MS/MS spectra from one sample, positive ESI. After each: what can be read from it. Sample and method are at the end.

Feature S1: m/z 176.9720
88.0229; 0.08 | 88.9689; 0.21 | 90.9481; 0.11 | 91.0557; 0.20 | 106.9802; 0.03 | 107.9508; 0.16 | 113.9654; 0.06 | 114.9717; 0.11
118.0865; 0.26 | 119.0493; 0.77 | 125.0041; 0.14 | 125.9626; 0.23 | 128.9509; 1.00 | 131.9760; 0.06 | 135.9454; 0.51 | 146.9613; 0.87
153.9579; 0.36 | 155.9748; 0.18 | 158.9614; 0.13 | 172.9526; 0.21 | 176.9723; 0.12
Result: Likely inorganic or metal-containing ion. Eluted at 485 s.

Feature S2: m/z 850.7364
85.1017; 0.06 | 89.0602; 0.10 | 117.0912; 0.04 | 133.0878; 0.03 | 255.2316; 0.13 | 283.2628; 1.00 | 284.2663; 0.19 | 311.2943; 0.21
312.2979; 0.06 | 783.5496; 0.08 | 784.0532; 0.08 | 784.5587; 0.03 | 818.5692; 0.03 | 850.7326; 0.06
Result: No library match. No formula scored well. Low-mass fragments fit 89.0602 C4H9O2+, 85.1017 C6H13+. Eluted at 447 s.

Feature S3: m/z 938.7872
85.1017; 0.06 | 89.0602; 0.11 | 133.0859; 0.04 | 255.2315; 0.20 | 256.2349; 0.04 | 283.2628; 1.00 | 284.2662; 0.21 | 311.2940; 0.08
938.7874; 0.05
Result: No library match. No formula scored well. Low-mass fragments fit 89.0602 C4H9O2+, 85.1017 C6H13+. Eluted at 415 s.

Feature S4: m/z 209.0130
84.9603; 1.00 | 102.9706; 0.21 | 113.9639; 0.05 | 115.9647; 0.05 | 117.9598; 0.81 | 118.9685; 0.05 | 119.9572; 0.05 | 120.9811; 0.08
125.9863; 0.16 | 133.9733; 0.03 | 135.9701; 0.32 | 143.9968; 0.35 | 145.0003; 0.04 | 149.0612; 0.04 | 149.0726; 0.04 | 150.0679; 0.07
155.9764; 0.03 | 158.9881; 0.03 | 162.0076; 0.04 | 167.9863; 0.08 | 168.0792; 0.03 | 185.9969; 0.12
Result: Likely inorganic or metal-containing ion. Eluted at 471 s.

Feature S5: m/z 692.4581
83.0869; 0.05 | 85.0767; 0.06 | 85.1017; 0.19 C6H13+ | 87.0447; 0.08 C4H7O2+ | 87.0931; 0.05 | 89.0602; 1.00 C4H9O2+ | 90.0645; 0.05 | 97.1016; 0.07 C7H13+
117.0912; 0.12 C6H13O2+ | 128.1201; 0.04 | 133.0859; 0.60 C6H13O3+ | 177.1120; 0.23 C8H17O4+ | 221.1416; 0.04 | 313.3098; 0.08 C20H41O2+ | 357.3423; 0.05 | 371.2276; 0.09 C16H35O9+
485.3815; 0.10 | 529.4066; 0.20 | 595.4771; 0.36 | 596.4805; 0.15 | 612.5030; 0.20 | 613.5085; 0.10
Result: Ion formula probably C35H66NO12+. This spectrum alone may not be enough to confirm it. Eluted at 410 s.
Candidates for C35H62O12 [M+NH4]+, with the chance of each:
0.10 CCCCCCCCc1ccc(OCCOCCOCCOCCOCCOCCOCCOCCOCCOCCC(=O)O)cc1
0.03 CCCCCCCCc1ccc(OCCOCCOCCOCCOCCOCCOCCOCCOCCOCC(=O)OC)cc1
0.87 other

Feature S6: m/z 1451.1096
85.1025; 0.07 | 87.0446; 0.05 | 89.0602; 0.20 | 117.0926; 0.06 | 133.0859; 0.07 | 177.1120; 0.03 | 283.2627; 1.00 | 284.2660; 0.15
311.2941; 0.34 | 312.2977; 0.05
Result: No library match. No formula scored well. Low-mass fragments fit 89.0602 C4H9O2+, 87.0446 C4H7O2+. Eluted at 459 s.

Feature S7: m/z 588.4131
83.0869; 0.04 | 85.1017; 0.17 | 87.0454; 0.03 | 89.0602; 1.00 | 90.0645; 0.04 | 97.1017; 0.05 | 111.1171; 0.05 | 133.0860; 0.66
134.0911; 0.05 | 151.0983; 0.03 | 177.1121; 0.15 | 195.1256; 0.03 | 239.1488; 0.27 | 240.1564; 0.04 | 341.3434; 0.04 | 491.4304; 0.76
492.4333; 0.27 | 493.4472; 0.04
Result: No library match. No formula scored well. Low-mass fragments fit 97.1017 C7H13+, 89.0602 C4H9O2+, 85.1017 C6H13+. Eluted at 423 s.

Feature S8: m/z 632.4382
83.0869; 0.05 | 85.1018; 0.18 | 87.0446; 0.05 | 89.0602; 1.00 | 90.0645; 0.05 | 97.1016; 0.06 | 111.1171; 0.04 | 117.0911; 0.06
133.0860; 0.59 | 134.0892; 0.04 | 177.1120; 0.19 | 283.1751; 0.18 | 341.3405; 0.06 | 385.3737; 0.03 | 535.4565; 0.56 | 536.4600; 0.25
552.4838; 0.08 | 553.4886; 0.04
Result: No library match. No formula scored well. Low-mass fragments fit 97.1016 C7H13+, 89.0602 C4H9O2+, 85.1018 C6H13+. Eluted at 424 s.

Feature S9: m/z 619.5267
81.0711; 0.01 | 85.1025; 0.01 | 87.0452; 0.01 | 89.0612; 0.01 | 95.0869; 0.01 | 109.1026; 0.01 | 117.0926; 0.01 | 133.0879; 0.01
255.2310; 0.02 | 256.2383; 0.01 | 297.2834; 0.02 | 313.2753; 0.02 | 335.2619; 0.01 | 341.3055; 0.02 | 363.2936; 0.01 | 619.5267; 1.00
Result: Ion formula probably C37H72NaO5+. Eluted at 461 s.

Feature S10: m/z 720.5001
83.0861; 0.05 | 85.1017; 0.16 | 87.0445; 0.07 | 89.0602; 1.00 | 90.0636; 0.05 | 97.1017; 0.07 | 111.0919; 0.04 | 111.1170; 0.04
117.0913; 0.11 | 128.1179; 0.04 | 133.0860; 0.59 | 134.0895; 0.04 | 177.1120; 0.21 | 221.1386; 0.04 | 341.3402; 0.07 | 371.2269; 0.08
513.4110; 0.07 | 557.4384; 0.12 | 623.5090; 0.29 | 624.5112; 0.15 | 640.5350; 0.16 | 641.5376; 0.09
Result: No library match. No formula scored well. Mass differences fit HPO3 to 640.5350. Low-mass fragments fit 117.0913 C6H13O2+, 97.1017 C7H13+, 89.0602 C4H9O2+, 87.0445 C4H7O2+, 85.1017 C6H13+. Eluted at 425 s.

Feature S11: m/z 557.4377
85.0773; 0.01 | 85.1024; 0.01 | 89.0611; 0.01 | 222.9644; 0.05 | 279.0269; 0.09 | 283.2627; 0.19 C18H35O2+ | 284.2662; 0.02 | 311.2939; 0.04 C20H39O2+
335.0953; 0.02 | 557.4387; 1.00 C30H62NaO7+ precursor
Result: [M+Na]+ of C30H62O7; a weak lead is CCCCCCCCCCCCCCCCCCOCCOCCOCCOCCOCCOCCO or something close to it. Likely class: Organooxygen compounds. Another ion of the same compound would help confirm this. Eluted at 429 s.

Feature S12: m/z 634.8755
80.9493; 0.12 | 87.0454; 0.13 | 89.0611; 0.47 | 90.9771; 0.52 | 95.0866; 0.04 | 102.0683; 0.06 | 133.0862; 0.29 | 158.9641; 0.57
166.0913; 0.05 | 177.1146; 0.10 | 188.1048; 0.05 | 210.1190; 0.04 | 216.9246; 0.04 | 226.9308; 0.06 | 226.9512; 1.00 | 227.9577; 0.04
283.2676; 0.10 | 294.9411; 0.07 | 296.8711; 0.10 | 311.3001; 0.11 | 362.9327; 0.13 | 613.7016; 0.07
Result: Likely inorganic or metal-containing ion. This scan alone may not settle the call. Eluted at 467 s.

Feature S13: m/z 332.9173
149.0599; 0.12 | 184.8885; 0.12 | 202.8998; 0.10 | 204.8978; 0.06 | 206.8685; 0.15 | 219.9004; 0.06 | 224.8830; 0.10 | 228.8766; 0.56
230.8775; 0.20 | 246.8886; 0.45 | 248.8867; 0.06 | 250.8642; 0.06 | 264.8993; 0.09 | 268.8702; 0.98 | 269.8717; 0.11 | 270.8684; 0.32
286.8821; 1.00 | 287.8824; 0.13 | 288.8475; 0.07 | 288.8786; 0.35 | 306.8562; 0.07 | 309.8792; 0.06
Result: Likely inorganic or metal-containing ion. Eluted at 470 s.

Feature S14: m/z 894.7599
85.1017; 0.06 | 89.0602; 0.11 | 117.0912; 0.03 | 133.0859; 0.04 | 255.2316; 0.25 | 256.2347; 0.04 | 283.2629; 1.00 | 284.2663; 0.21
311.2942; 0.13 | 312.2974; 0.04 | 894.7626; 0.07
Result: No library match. No formula scored well. Low-mass fragments fit 89.0602 C4H9O2+, 85.1017 C6H13+. Eluted at 434 s.

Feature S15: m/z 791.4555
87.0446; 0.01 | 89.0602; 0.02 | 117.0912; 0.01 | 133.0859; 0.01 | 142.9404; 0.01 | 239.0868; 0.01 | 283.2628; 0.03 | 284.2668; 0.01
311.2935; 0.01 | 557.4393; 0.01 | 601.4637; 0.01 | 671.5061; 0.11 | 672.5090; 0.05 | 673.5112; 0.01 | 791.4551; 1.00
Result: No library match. No formula scored well. Low-mass fragments fit 89.0602 C4H9O2+, 87.0446 C4H7O2+. Eluted at 428 s.

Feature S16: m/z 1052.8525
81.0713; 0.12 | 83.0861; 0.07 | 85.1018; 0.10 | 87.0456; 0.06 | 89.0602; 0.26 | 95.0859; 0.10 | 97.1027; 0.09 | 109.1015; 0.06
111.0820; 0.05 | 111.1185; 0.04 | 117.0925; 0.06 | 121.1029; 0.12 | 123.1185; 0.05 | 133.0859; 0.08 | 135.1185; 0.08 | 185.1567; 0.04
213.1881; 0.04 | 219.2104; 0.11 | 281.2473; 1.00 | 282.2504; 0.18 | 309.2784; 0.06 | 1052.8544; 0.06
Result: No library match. No formula scored well. Low-mass fragments fit 109.1015 C8H13+, 95.0859 C7H11+, 89.0602 C4H9O2+, 85.1018 C6H13+, 83.0861 C6H11+. Eluted at 414 s.

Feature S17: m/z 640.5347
83.0860; 0.05 C6H11+ | 85.1017; 0.19 C6H13+ | 87.0446; 0.10 C4H7O2+ | 89.0602; 1.00 | 90.0643; 0.03 | 97.1017; 0.09 C7H13+ | 99.1182; 0.03 | 111.1182; 0.04
117.0913; 0.09 C6H13O2+ | 133.0859; 0.48 | 177.1121; 0.18 | 221.1419; 0.03 | 283.2682; 0.05 | 341.3471; 0.05 | 371.2341; 0.05 | 623.5057; 0.06
Result: [M+NH4]+ of C34H70O9; a weak lead is CCCCCCCCCCCCCCCCCCOCCOCCOCCOCCOCCOCCOCCOCCO or something close to it. Likely class: Organooxygen compounds. Eluted at 428 s.
Candidates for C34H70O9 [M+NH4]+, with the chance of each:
0.63 CCCCCCCCCCCCCCCCCCOCCOCCOCCOCCOCCOCCOCCOCCO
0.37 other

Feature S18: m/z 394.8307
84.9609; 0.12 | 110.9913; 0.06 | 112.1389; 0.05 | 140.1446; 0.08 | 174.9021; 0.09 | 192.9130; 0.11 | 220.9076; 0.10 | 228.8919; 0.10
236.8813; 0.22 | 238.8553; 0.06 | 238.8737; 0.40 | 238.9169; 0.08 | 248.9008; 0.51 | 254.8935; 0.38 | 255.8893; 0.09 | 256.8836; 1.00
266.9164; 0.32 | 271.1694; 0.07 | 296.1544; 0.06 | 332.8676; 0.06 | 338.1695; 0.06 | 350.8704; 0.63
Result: Likely inorganic or metal-containing ion. Eluted at 475 s.

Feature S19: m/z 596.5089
83.0862; 0.06 C6H11+ | 85.1017; 0.20 C6H13+ | 87.0446; 0.10 C4H7O2+ | 89.0602; 1.00 | 90.0636; 0.05 | 97.1016; 0.08 C7H13+ | 111.1183; 0.05 | 117.0927; 0.06
133.0859; 0.56 | 134.0911; 0.03 | 177.1121; 0.18 | 327.2008; 0.09 C14H31O8+ | 341.3401; 0.05 | 447.3530; 0.03 | 579.4943; 0.09 | 580.4853; 0.05
Result: [M+NH4]+ of C32H66O8; a weak lead is CCCCCCCCCCCCCCCCCCOCCOCCOCCOCCOCCOCCOCCO or something close to it. Likely class: Organooxygen compounds. Eluted at 425 s.
Candidates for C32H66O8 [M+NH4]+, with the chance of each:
0.38 CCCCCCCCCCCCCCCCCCOCCOCCOCCOCCOCCOCCOCCO
0.62 other

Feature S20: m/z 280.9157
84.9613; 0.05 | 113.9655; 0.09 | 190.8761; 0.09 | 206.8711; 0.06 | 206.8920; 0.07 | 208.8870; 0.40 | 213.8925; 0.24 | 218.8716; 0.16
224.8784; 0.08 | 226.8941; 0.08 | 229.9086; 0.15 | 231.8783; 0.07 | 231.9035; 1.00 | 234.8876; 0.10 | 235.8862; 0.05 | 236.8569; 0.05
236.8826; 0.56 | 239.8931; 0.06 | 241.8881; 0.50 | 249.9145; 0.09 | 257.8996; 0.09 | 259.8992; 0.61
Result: Likely inorganic or metal-containing ion. Eluted at 471 s.

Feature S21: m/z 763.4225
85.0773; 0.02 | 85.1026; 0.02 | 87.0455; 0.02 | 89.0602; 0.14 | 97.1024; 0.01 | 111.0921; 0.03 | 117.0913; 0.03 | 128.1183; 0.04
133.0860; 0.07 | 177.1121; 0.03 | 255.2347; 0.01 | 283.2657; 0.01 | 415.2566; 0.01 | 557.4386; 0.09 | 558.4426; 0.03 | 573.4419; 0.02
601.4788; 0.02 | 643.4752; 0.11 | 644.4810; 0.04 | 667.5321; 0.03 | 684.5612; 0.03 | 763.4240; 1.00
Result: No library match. No formula scored well. Low-mass fragments fit 128.1183 C6H14N3+, 117.0913 C6H13O2+, 111.0921 C6H11N2+, 89.0602 C4H9O2+. Eluted at 420 s.

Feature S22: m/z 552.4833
83.0869; 0.04 | 85.1017; 0.17 C6H13+ | 87.0446; 0.08 C4H7O2+ | 89.0602; 1.00 | 90.0645; 0.04 | 97.1027; 0.04 | 99.1183; 0.03 | 111.1173; 0.04 C8H15+
117.0925; 0.03 | 133.0860; 0.52 | 134.0909; 0.03 | 177.1123; 0.17 | 195.1252; 0.03 | 283.1745; 0.16 C12H27O7+ | 341.3466; 0.04 | 535.4561; 0.15 C30H63O7+ (NH3 lost)
536.4588; 0.07
Result: Likely CCCCCCCCCCCCCCCCCCOCCOCCOCCOCCOCCOCCO or a close isomer (C30H62O7, [M+NH4]+). Likely class: Organooxygen compounds. Eluted at 423 s.
Candidates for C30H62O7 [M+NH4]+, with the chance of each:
0.71 CCCCCCCCCCCCCCCCCCOCCOCCOCCOCCOCCOCCO
0.29 other

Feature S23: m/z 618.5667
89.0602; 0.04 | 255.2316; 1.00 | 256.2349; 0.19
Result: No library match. Formula candidates: C36H76NO6+ (78% of fragment height). Top candidate: [M+NH4]+ of C36H72O6. Eluted at 452 s.

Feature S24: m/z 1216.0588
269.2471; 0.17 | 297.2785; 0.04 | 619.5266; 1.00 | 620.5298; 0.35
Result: Composition C74H144NaO10+; not identified further. Another ion of the same compound would help confirm this. Much of the strong signal is not assigned to this ion. Eluted at 418 s.

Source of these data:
Study organism: Homo sapiens
Mass spectrometer: Q Exactive
Preparation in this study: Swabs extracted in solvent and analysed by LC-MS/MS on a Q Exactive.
Sample: area: passenger; material: car surface swab
Data set: MS Group 3 through 3
